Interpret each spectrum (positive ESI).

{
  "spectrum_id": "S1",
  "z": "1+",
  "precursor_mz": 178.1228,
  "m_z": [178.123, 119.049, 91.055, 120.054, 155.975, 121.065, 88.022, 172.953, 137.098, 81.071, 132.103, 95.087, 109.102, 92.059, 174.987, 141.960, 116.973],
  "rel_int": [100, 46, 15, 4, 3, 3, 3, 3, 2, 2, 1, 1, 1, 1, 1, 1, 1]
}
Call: Composition C11H16NO+; not identified further. This scan alone may not settle the call. Elutes at 5.9 min.
Assigned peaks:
- 178.123 C11H16NO+ (precursor)
- 137.098 C9H13O+ (loss of C2H3N)
- 121.065 C8H9O+ (loss of C3H7N)
- 119.049 C8H7O+ (loss of C3H9N)
- 91.055 C7H7+ (loss of C4H9NO)

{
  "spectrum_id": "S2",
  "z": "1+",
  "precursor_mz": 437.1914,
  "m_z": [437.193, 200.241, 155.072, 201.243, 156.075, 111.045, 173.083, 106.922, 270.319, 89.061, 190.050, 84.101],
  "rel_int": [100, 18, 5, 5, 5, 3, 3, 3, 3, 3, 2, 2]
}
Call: Ion formula probably C24H30NaO6+. This scan alone may not settle the call. Elutes at 5.9 min.

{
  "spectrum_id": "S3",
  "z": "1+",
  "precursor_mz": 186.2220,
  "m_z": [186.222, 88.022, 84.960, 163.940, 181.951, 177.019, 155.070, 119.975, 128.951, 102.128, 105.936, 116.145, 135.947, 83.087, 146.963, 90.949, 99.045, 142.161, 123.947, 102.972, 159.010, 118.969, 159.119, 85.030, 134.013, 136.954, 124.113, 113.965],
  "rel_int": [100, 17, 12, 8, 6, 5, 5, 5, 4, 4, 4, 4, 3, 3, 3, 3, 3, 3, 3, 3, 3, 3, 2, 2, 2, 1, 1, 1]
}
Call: Composition C12H28N+; not identified further. May be an in-source fragment. Elutes at 5.9 min.

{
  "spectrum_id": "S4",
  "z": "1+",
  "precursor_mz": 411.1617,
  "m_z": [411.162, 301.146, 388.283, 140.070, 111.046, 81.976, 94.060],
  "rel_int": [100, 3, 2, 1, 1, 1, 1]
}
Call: Ion formula probably C18H28NaO9+. Another ion of the same compound would help confirm this. Elutes at 5.9 min.

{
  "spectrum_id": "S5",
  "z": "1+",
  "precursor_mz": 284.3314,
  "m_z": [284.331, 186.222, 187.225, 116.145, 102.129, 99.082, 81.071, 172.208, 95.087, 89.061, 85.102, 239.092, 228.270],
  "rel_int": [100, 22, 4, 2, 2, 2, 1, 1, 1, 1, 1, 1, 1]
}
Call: Ion formula probably C19H42N+. Elutes at 6.1 min.
Assigned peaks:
- 284.331 C19H42N+ (precursor)
- 186.222 C12H28N+ (loss of C7H14)
- 116.145 C7H18N+
- 102.129 C6H16N+

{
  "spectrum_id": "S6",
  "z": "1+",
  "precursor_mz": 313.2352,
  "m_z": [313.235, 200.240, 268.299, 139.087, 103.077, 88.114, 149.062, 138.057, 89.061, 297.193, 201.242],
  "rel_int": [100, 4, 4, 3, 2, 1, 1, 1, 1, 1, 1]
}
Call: Composition C16H34NaO4+; not identified further. Another ion of the same compound would help confirm this. Elutes at 6.1 min.

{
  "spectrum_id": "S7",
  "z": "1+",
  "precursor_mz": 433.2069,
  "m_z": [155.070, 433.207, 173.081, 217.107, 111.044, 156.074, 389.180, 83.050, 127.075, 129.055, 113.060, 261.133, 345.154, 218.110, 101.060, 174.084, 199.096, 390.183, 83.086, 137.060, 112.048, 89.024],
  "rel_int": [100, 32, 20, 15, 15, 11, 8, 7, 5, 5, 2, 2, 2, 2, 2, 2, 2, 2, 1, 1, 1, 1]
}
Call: [M+H]+ of C20H32O10; best candidate, uncertain: 1,4,7,14,17,20-hexaoxacyclohexacosane-8,13,21,26-tetrone, O=C1CCCCC(=O)OCCOCCOC(=O)CCCCC(=O)OCCOCCO1. Likely class: Carboxylic acids and derivatives. Elutes at 5.9 min.
Assigned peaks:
- 433.207 C20H33O10+ (precursor)
- 389.180 C18H29O9+ (loss of C2H4O)
- 217.107 C10H17O5+
- 173.081 C8H13O4+
- 155.070 C8H11O3+
- 129.055 C6H9O3+
- 127.075 C7H11O2+
- 111.044 C6H7O2+
- 83.050 C5H7O+
Structure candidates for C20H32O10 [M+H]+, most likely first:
- 0.67 1,4,7,14,17,20-hexaoxacyclohexacosane-8,13,21,26-tetrone, O=C1CCCCC(=O)OCCOCCOC(=O)CCCCC(=O)OCCOCCO1
- 0.33 other

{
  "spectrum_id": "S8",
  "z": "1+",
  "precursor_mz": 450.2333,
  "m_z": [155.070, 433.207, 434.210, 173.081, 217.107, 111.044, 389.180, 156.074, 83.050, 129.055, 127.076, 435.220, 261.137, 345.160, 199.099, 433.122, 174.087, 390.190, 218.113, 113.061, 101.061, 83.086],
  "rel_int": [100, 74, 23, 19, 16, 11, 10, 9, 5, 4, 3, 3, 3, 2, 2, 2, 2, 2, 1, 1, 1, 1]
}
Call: Likely 1,4,7,14,17,20-hexaoxacyclohexacosane-8,13,21,26-tetrone, O=C1CCCCC(=O)OCCOCCOC(=O)CCCCC(=O)OCCOCCO1 (C20H32O10, [M+NH4]+). Elutes at 5.9 min.
Assigned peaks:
- 433.207 C20H33O10+ (loss of NH3)
- 389.180 C18H29O9+ (loss of C2H7NO)
- 217.107 C10H17O5+
- 173.081 C8H13O4+
- 155.070 C8H11O3+
- 111.044 C6H7O2+
- 83.050 C5H7O+
Structure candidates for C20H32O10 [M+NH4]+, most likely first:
- 0.74 1,4,7,14,17,20-hexaoxacyclohexacosane-8,13,21,26-tetrone, O=C1CCCCC(=O)OCCOCCOC(=O)CCCCC(=O)OCCOCCO1
- 0.26 other

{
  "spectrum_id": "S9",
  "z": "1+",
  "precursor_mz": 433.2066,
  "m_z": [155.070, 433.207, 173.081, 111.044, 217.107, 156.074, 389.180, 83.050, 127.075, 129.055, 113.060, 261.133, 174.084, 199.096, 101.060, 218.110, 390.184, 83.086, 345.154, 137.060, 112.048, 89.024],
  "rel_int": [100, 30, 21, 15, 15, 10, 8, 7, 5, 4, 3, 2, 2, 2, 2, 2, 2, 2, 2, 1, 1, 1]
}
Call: [M+H]+ of C20H32O10; best candidate, uncertain: 1,4,7,14,17,20-hexaoxacyclohexacosane-8,13,21,26-tetrone, O=C1CCCCC(=O)OCCOCCOC(=O)CCCCC(=O)OCCOCCO1. Elutes at 6.0 min.
Assigned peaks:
- 433.207 C20H33O10+ (precursor)
- 389.180 C18H29O9+ (loss of C2H4O)
- 217.107 C10H17O5+
- 173.081 C8H13O4+
- 155.070 C8H11O3+
- 129.055 C6H9O3+
- 127.075 C7H11O2+
- 111.044 C6H7O2+
- 83.050 C5H7O+
Structure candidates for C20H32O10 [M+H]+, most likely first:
- 0.67 1,4,7,14,17,20-hexaoxacyclohexacosane-8,13,21,26-tetrone, O=C1CCCCC(=O)OCCOCCOC(=O)CCCCC(=O)OCCOCCO1
- 0.33 other

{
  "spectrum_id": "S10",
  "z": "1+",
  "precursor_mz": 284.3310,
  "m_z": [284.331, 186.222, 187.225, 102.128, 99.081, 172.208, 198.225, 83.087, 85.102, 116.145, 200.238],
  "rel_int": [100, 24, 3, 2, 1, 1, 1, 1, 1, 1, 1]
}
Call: Ion formula probably C19H42N+. Elutes at 5.9 min.
Assigned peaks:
- 284.331 C19H42N+ (precursor)
- 186.222 C12H28N+ (loss of C7H14)
- 102.128 C6H16N+

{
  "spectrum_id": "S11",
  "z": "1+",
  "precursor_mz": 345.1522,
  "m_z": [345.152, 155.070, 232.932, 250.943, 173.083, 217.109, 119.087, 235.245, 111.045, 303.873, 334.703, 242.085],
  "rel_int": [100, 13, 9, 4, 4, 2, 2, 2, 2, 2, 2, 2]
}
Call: [M+Na]+ of C14H26O8; best candidate, uncertain: bis[2-(2-hydroxyethoxy)ethyl] hexanedioate, O=C(CCCCC(=O)OCCOCCO)OCCOCCO. Likely class: Fatty Acyls. Another ion of the same compound would help confirm this. Elutes at 5.9 min.
Assigned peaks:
- 345.152 C14H26NaO8+ (precursor)
- 217.109 C10H17O5+
- 173.083 C8H13O4+
- 155.070 C8H11O3+
- 119.087 C9H11+
- 111.045 C6H7O2+

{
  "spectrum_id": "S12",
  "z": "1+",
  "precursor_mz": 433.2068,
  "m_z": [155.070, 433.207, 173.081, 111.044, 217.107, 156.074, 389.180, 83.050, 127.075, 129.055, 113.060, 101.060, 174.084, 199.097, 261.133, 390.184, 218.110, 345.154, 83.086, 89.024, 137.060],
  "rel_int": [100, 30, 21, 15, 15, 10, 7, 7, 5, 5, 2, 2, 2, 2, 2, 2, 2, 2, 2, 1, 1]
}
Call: [M+H]+ of C20H32O10; best candidate, uncertain: 1,4,7,14,17,20-hexaoxacyclohexacosane-8,13,21,26-tetrone, O=C1CCCCC(=O)OCCOCCOC(=O)CCCCC(=O)OCCOCCO1. Likely class: Carboxylic acids and derivatives. Elutes at 6.1 min.
Assigned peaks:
- 433.207 C20H33O10+ (precursor)
- 389.180 C18H29O9+ (loss of C2H4O)
- 217.107 C10H17O5+
- 173.081 C8H13O4+
- 155.070 C8H11O3+
- 129.055 C6H9O3+
- 127.075 C7H11O2+
- 111.044 C6H7O2+
- 83.050 C5H7O+
Structure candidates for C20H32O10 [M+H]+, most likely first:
- 0.67 1,4,7,14,17,20-hexaoxacyclohexacosane-8,13,21,26-tetrone, O=C1CCCCC(=O)OCCOCCOC(=O)CCCCC(=O)OCCOCCO1
- 0.33 other

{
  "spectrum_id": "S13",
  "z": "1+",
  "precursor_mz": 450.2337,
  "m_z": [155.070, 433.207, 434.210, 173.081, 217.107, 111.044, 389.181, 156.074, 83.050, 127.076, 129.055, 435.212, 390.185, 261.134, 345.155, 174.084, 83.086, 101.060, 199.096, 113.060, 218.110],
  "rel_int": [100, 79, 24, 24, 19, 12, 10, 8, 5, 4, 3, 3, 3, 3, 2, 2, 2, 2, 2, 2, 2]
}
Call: Likely 1,4,7,14,17,20-hexaoxacyclohexacosane-8,13,21,26-tetrone, O=C1CCCCC(=O)OCCOCCOC(=O)CCCCC(=O)OCCOCCO1 (C20H32O10, [M+NH4]+). Elutes at 5.8 min.
Assigned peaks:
- 433.207 C20H33O10+ (loss of NH3)
- 389.181 C18H29O9+ (loss of C2H7NO)
- 217.107 C10H17O5+
- 173.081 C8H13O4+
- 155.070 C8H11O3+
- 111.044 C6H7O2+
- 83.050 C5H7O+
Structure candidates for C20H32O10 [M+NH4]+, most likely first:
- 0.74 1,4,7,14,17,20-hexaoxacyclohexacosane-8,13,21,26-tetrone, O=C1CCCCC(=O)OCCOCCOC(=O)CCCCC(=O)OCCOCCO1
- 0.26 other

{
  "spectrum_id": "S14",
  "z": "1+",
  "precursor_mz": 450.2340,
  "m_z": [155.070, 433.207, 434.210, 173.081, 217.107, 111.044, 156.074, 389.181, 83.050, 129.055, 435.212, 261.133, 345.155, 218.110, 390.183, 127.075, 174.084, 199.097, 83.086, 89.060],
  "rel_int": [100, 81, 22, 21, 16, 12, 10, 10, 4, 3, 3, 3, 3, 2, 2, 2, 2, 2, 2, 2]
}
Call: Likely 1,4,7,14,17,20-hexaoxacyclohexacosane-8,13,21,26-tetrone, O=C1CCCCC(=O)OCCOCCOC(=O)CCCCC(=O)OCCOCCO1 (C20H32O10, [M+NH4]+). Elutes at 6.0 min.
Assigned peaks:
- 433.207 C20H33O10+ (loss of NH3)
- 389.181 C18H29O9+ (loss of C2H7NO)
- 217.107 C10H17O5+
- 173.081 C8H13O4+
- 155.070 C8H11O3+
- 111.044 C6H7O2+
- 83.050 C5H7O+
Structure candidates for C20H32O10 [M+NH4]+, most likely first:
- 0.74 1,4,7,14,17,20-hexaoxacyclohexacosane-8,13,21,26-tetrone, O=C1CCCCC(=O)OCCOCCOC(=O)CCCCC(=O)OCCOCCO1
- 0.26 other

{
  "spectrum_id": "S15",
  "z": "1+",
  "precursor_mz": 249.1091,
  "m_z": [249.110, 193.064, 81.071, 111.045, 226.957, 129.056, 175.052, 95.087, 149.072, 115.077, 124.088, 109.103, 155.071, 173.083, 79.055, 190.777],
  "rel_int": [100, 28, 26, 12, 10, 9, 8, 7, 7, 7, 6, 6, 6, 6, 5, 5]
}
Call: Ion formula probably C12H18NaO4+. This scan alone may not settle the call. Elutes at 5.9 min.
Assigned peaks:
- 249.110 C12H18NaO4+ (precursor)
- 155.071 C8H11O3+ (loss of C4H7NaO)
- 129.056 C6H9O3+
- 115.077 C6H11O2+
- 111.045 C6H7O2+
- 109.103 C8H13+
- 95.087 C7H11+
- 81.071 C6H9+
- 79.055 C6H7+

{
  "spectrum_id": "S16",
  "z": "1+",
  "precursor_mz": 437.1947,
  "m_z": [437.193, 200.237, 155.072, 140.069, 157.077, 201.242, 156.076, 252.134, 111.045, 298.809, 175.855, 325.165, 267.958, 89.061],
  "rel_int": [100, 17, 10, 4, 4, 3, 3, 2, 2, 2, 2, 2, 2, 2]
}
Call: Ion formula probably C24H30NaO6+. This scan alone may not settle the call. Elutes at 5.9 min.

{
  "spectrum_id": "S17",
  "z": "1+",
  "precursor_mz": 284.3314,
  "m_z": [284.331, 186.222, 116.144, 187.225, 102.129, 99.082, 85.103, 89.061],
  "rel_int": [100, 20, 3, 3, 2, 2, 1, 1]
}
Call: Ion formula probably C19H42N+. Elutes at 6.0 min.
Assigned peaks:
- 284.331 C19H42N+ (precursor)
- 186.222 C12H28N+ (loss of C7H14)
- 116.144 C7H18N+
- 102.129 C6H16N+
- 85.103 C6H13+

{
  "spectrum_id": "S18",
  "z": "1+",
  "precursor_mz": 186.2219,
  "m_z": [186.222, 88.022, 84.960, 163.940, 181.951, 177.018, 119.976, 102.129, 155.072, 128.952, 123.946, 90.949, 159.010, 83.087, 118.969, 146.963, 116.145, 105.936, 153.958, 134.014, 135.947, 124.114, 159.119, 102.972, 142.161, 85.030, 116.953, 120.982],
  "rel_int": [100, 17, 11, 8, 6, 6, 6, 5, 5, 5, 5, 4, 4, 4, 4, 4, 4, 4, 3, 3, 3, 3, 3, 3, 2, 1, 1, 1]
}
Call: Composition C12H28N+; not identified further. May be an in-source fragment. Elutes at 6.0 min.

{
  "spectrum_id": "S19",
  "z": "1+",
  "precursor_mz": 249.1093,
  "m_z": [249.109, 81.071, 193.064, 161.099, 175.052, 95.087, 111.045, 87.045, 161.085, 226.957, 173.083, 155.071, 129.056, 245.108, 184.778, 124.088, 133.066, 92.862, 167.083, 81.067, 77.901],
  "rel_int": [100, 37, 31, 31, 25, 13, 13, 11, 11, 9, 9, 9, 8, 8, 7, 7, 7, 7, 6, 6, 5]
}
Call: Ion formula probably C12H18NaO4+. This scan alone may not settle the call. Elutes at 6.0 min.

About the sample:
Species: Homo sapiens
Instrument: Q Exactive
Preparation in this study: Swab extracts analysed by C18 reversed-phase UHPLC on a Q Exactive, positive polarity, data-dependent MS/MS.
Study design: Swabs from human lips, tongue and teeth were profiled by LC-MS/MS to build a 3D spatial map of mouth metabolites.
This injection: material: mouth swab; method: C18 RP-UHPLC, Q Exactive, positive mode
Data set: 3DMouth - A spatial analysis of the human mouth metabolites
